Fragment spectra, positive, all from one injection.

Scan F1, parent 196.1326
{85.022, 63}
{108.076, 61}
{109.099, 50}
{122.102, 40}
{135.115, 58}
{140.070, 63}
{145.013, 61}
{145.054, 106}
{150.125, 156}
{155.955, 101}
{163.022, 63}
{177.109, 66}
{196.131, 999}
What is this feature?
Tentative composition C11H18NO2+. Retention time: 3.7 min.

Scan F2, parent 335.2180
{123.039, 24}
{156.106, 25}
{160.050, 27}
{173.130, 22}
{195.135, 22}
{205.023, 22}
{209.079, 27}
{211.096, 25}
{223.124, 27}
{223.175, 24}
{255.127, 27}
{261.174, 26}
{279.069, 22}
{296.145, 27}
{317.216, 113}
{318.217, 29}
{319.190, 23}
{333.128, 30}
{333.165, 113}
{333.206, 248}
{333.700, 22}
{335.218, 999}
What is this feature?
Tentative composition C20H31O4+. This scan alone may not settle the call. Retention time: 3.8 min.

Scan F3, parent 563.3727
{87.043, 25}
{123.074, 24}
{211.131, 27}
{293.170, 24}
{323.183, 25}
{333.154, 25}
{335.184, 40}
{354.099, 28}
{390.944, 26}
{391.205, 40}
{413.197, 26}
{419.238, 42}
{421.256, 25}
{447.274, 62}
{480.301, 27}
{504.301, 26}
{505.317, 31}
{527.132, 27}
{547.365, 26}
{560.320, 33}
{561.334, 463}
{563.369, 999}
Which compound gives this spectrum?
Tentative composition C27H56NaO10+. Another ion of the same compound would help confirm this. Retention time: 3.8 min.

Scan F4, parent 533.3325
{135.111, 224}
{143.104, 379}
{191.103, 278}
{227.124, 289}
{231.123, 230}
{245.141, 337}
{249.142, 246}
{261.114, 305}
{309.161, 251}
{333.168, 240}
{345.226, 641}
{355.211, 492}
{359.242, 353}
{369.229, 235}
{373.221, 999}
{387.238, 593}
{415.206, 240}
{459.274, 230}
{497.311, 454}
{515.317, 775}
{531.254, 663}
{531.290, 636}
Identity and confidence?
Tentative composition C27H49O10+. This scan alone may not settle the call. Retention time: 3.8 min.

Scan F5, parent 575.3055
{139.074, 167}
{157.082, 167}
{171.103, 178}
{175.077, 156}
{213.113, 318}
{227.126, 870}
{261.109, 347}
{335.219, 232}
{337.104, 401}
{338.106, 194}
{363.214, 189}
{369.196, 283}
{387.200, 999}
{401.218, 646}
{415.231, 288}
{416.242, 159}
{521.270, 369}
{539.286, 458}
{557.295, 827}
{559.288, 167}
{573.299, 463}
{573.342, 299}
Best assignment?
Tentative composition C28H47O12+. Retention time: 3.8 min.
Peak assignments: 139.074 C8H11O2+; 213.113 C11H17O4+; 227.126 C12H19O4+; 261.109 C15H17O4+; 335.219 C20H31O4+; 363.214 C21H31O5+; 387.200 C19H31O8+ loss of C9H16O4; 401.218 C20H33O8+ loss of C8H14O4; 415.231 C21H35O8+ loss of C7H12O4; 521.270 C28H41O9+ loss of 3 H2O; 539.286 C28H43O10+ loss of 2 H2O; 557.295 C28H45O11+ loss of H2O

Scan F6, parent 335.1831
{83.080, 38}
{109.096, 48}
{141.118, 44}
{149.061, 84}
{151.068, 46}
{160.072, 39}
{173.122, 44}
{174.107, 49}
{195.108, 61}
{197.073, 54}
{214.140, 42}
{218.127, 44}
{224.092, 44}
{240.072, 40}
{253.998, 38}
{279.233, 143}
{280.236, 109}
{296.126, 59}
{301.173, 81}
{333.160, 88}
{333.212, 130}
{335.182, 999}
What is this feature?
Tentative composition C19H27O5+. This spectrum alone may not be enough to confirm it. Retention time: 3.8 min.

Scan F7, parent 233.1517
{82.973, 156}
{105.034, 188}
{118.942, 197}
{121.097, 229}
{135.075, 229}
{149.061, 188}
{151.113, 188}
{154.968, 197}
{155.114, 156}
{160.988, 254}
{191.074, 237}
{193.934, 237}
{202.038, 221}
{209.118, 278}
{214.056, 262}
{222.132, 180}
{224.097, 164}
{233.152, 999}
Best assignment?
Tentative composition C13H22NaO2+. Another ion of the same compound would help confirm this. Retention time: 3.8 min.

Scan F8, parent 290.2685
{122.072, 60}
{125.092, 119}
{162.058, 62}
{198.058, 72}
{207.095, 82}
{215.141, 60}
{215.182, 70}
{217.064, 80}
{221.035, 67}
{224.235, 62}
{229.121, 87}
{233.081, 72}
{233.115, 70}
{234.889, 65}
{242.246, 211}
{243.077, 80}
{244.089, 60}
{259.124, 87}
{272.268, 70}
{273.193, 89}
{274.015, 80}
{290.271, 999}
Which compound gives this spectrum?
Tentative composition C16H36NO3+. Retention time: 3.8 min.

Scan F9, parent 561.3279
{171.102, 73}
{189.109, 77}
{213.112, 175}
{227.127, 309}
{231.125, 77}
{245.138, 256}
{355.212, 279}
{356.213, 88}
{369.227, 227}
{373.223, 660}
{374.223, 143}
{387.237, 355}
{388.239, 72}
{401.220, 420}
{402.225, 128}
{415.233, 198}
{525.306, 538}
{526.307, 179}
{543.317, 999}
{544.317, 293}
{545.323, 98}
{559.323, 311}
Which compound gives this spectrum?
Tentative composition C28H49O11+. Retention time: 3.8 min.
Peak assignments: 171.102 C9H15O3+; 189.109 C9H17O4+; 213.112 C11H17O4+; 227.127 C12H19O4+; 245.138 C12H21O5+; 355.212 C19H31O6+; 369.227 C20H33O6+ loss of C8H16O5; 373.223 C19H33O7+ loss of C9H16O4; 387.237 C20H35O7+ loss of C8H14O4; 415.233 C21H35O8+ loss of C7H14O3; 525.306 C28H45O9+ loss of 2 H2O; 543.317 C28H47O10+ loss of H2O

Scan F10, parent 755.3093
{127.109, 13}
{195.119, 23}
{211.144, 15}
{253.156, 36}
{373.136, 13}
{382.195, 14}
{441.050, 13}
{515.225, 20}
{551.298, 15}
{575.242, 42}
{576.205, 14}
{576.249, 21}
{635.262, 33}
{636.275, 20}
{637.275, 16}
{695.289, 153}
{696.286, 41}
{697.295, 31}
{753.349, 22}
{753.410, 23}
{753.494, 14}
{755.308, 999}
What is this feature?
Tentative composition C34H52NaO17+. Retention time: 3.8 min.
Peak assignments: 575.242 C28H40NaO11+ loss of C6H12O6; 637.275 C30H46NaO13+ loss of C4H6O4; 755.308 precursor

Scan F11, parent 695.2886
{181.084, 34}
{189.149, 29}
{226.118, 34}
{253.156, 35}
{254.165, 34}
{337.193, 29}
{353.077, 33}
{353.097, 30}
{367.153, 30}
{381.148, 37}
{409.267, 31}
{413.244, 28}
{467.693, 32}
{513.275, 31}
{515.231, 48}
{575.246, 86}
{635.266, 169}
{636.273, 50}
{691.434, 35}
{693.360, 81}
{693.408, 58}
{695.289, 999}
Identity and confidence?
Tentative composition C32H48NaO15+. Retention time: 3.8 min.
Peak assignments: 189.149 C10H21O3+; 409.267 C25H38NaO3+; 413.244 C29H33O2+; 513.275 C28H42NaO7+ loss of C4H6O8; 695.289 precursor

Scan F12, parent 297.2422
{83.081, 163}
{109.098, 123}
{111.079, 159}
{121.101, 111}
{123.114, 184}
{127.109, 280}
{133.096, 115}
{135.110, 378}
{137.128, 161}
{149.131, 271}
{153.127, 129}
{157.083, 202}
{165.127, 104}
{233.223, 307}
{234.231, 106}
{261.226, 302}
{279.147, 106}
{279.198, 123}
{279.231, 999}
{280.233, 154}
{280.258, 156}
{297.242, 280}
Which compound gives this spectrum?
Ion formula C18H33O3+; adduct and structure open. Some main peaks are unassigned, so the spectrum may be mixed. Retention time: 3.8 min.

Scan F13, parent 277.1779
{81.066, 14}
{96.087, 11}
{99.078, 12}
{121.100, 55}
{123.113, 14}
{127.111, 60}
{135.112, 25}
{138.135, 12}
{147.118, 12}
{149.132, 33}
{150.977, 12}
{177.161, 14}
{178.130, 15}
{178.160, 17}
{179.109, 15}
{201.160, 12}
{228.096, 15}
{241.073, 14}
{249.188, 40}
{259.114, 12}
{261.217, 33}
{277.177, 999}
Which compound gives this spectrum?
Tentative composition C15H26NaO3+. Retention time: 3.9 min.

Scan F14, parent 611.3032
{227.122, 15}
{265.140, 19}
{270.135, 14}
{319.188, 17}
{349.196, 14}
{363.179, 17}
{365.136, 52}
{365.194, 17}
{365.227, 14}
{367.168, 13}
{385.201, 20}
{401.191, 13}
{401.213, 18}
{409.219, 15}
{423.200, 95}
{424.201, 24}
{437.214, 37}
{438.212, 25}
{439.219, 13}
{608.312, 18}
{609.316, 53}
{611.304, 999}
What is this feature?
Tentative composition C29H48NaO12+. Retention time: 3.9 min.
Peak assignments: 227.122 C10H20NaO4+; 365.136 C13H26NaO10+; 367.168 C17H28NaO7+; 385.201 C21H30NaO5+; 401.191 C21H30NaO6+; 439.219 C19H35O11+ loss of C10H13NaO; 611.304 precursor

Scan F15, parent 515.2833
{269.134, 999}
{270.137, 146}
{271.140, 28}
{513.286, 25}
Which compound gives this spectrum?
[2M+Na]+ of C12H22O5; best candidate, uncertain: dibutyl (s)-malate, CCCCOC(=O)CC(O)C(=O)OCCCC. Another ion of the same compound would help confirm this. Retention time: 3.9 min.

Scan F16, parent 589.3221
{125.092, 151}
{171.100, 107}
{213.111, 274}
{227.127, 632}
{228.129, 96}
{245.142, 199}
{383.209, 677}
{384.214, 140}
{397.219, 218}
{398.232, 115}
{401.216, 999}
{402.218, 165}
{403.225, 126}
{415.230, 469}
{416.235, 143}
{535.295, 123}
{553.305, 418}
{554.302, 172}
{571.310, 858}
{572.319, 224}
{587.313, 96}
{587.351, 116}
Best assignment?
Tentative composition C29H49O12+. Retention time: 3.9 min.
Peak assignments: 171.100 C9H15O3+; 213.111 C11H17O4+; 227.127 C12H19O4+; 397.219 C21H33O7+ loss of C8H16O5; 401.216 C20H33O8+ loss of C9H16O4; 415.230 C21H35O8+ loss of C8H14O4; 571.310 C29H47O11+ loss of H2O

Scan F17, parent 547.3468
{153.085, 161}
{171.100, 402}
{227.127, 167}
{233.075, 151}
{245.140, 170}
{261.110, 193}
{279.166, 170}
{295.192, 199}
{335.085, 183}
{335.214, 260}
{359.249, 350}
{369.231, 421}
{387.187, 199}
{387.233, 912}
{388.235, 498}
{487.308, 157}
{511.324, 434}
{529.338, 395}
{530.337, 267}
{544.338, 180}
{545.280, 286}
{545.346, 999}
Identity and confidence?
Tentative composition C28H51O10+. This scan alone may not settle the call. Retention time: 3.9 min.

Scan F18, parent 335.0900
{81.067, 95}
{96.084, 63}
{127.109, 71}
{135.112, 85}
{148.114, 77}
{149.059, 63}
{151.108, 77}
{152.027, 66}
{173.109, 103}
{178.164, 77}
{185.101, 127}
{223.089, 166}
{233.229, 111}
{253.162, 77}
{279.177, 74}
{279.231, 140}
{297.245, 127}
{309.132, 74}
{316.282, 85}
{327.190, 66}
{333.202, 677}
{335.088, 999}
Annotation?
Tentative composition C18H16NaO5+. Another ion of the same compound would help confirm this. Retention time: 3.9 min.

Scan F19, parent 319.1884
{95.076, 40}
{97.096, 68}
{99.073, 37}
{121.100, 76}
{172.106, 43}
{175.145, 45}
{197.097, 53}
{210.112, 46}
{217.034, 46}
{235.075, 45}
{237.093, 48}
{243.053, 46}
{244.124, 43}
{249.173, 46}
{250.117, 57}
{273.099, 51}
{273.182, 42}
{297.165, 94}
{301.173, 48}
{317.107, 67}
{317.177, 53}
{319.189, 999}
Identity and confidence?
Tentative composition C19H27O4+. Possibly formed in the source. Retention time: 3.9 min.

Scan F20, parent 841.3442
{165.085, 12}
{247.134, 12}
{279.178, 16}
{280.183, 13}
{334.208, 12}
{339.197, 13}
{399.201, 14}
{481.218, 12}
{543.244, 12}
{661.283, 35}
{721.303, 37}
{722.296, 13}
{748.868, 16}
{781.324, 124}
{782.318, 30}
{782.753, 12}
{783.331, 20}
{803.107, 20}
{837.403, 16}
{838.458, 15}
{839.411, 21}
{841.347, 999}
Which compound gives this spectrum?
Precursor loses C2H4O2 to 781.324, C6H12O6 to 661.283. No confident formula. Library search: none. Retention time: 3.9 min.

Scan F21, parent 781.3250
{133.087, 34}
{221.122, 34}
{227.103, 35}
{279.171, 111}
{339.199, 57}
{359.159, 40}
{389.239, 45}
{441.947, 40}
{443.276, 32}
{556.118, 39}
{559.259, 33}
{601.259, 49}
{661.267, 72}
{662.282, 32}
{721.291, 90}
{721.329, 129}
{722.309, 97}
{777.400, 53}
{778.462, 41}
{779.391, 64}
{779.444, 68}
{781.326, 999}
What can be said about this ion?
Tentative composition C36H54NaO17+. This scan alone may not settle the call. Retention time: 3.9 min.
Peak assignments: 339.199 C15H31O8+; 601.259 C30H42NaO11+ loss of C6H12O6; 781.326 precursor

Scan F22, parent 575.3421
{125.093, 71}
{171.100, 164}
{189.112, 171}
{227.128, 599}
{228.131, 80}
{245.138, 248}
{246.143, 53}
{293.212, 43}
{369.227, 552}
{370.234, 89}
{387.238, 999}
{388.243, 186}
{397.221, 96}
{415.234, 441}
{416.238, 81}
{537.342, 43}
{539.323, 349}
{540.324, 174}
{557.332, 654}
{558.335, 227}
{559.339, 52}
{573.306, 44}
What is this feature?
Tentative composition C29H51O11+. Retention time: 3.9 min.
Peak assignments: 171.100 C9H15O3+; 189.112 C9H17O4+; 227.128 C12H19O4+; 245.138 C12H21O5+; 293.212 C18H29O3+; 369.227 C20H33O6+; 387.238 C20H35O7+ loss of C9H16O4; 397.221 C21H33O7+ loss of C8H18O4; 415.234 C21H35O8+ loss of C8H16O3; 539.323 C29H47O9+ loss of 2 H2O; 557.332 C29H49O10+ loss of H2O

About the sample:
Source: Homo sapiens
MS platform: maXis
Run details: material: skin; clinical group: healthy
Study: DrugMetabolism
Tags: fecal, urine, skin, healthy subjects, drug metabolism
